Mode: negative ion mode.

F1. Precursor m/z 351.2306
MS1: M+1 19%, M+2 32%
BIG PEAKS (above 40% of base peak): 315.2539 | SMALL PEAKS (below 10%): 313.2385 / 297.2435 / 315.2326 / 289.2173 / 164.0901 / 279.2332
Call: Ion C18H36ClO4-, likely [M+Cl]- of C18H36O4; structure open. Likely class: Fatty Acyls. (p = 0.96). Retention time: 1.8 min. Energy setting: 30.
Assigned peaks: 297.2435: C18H33O3- (loss of H3ClO) | 315.2539: C18H35O4- (loss of HCl)
Ranked candidates for C18H36O4 [M+Cl]-: 9,10-Dihydroxystearic acid, CCCCCCCCC(O)C(O)CCCCCCCC(=O)O 30% | 9,18-dihydroxyoctadecanoic acid, O=C(O)CCCCCCCC(O)CCCCCCCCCO 23% | 10,18-dihydroxyoctadecanoic acid, O=C(O)CCCCCCCCC(O)CCCCCCCCO 8% | 10,11-dihydroxy stearic acid, CCCCCCCC(O)C(O)CCCCCCCCC(=O)O 5% | 12,18-dihydroxyoctadecanoate, O=C(O)CCCCCCCCCCC(O)CCCCCCO 5% | something else 29%

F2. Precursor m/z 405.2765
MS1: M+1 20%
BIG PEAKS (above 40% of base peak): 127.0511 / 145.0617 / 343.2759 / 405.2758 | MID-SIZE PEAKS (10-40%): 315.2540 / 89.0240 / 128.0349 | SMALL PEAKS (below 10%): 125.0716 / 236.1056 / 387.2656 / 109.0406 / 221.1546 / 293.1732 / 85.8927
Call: Likely the lipid FA 18:3 amide of glutamine (C23H38N2O4, [M-H]-). (p = 0.71). Retention time: 1.8 min. Energy setting: 30.
Assigned peaks: 89.0240: C3H5O3- | 109.0406: C5H5N2O- | 125.0716: C6H9N2O- | 127.0511: C5H7N2O2- | 128.0349: C5H6NO3- | 145.0617: C5H9N2O3- | 221.1546: C14H21O2- | 343.2759: C22H35N2O- (loss of CH2O3) | 387.2656: C23H35N2O3- (loss of H2O) | 405.2758: C23H37N2O4- (precursor)

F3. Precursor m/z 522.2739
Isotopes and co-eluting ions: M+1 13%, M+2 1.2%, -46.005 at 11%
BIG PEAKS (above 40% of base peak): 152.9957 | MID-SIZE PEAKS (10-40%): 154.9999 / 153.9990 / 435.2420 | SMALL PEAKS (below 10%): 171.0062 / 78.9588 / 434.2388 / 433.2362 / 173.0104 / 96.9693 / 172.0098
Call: Tentative formulas, best first: C24H46NO7P2- 0.37. Retention time: 1.8 min. Energy setting: 30.

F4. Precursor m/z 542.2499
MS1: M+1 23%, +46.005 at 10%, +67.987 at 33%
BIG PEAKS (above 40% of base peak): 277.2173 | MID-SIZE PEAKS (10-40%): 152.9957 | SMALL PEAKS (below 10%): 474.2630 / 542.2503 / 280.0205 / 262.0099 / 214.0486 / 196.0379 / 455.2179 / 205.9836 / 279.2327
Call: Likely the lipid LPE 18:3 (C23H42NO7P, [M-H+HCOONa]-). This ion alone may not settle the call. (p = 0.80). Retention time: 1.8 min. Energy setting: 30.
Assigned peaks: 277.2173: C18H29O2- | 280.0205: C6H12NNaO8P- | 542.2503: C24H42NNaO9P- (precursor)

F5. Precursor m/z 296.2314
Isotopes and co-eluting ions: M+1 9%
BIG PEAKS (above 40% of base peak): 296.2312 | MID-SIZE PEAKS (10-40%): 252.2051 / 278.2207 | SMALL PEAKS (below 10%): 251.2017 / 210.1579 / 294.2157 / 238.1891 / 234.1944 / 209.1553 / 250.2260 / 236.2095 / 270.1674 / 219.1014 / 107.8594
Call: Composition C18H31O3-; not identified further. The selected precursor is its M+1 isotope peak. Retention time: 1.8 min. Energy setting: 30.

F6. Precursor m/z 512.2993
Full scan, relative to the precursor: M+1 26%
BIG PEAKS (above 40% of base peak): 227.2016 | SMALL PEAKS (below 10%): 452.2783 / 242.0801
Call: A weak lead: LPC 14:0, C22H46NO7P, [M+HCOO]-. (p = 0.67). Retention time: 1.8 min. Energy setting: 30.
Assigned peaks: 227.2016: C14H27O2- | 452.2783: C21H43NO7P- (loss of C2H4O2)

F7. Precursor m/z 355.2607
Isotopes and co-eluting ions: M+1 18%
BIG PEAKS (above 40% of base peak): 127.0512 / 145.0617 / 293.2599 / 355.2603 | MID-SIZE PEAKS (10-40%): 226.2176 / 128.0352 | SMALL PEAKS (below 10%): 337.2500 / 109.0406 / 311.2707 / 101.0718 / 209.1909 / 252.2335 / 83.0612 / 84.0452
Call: [M-H]- of C19H36N2O4; probably Gln-C14:0, CCCCCCCCCCCCCC(=O)NC(CCC(N)=O)C(=O)O or a near isomer. Likely class: Carboxylic acids and derivatives. (p = 0.83). Retention time: 1.8 min. Energy setting: 30.
Assigned peaks: 101.0718: C4H9N2O- | 109.0406: C5H5N2O- | 127.0512: C5H7N2O2- | 128.0352: C5H6NO3- | 145.0617: C5H9N2O3- | 226.2176: C14H28NO- | 293.2599: C18H33N2O- (loss of CH2O3) | 311.2707: C18H35N2O2- (loss of CO2) | 337.2500: C19H33N2O3- (loss of H2O) | 355.2603: C19H35N2O4- (precursor)
Ranked candidates for C19H36N2O4 [M-H]-: Gln-C14:0, CCCCCCCCCCCCCC(=O)NC(CCC(N)=O)C(=O)O 83% | something else 17%

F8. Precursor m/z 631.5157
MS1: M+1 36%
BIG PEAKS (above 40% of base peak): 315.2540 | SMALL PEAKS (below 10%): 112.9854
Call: Best ion formula, uncertain: C36H71O8-. (p = 0.81). Retention time: 1.8 min. Energy setting: 30.
Assigned peaks: 315.2540: C18H35O4-

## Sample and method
Sample origin: Helicoverpa armigera
Mass spectrometer: Thermo Fusion Tribrid Orbitrap
Study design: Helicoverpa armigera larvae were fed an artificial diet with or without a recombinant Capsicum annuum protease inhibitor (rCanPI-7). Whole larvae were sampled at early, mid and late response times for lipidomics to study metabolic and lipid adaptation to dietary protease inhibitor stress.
Treatment: artificial diet (control)
Time: late response (48 h)
Method: negative mode
Material: whole larvae
Medium: artificial diet
Dataset: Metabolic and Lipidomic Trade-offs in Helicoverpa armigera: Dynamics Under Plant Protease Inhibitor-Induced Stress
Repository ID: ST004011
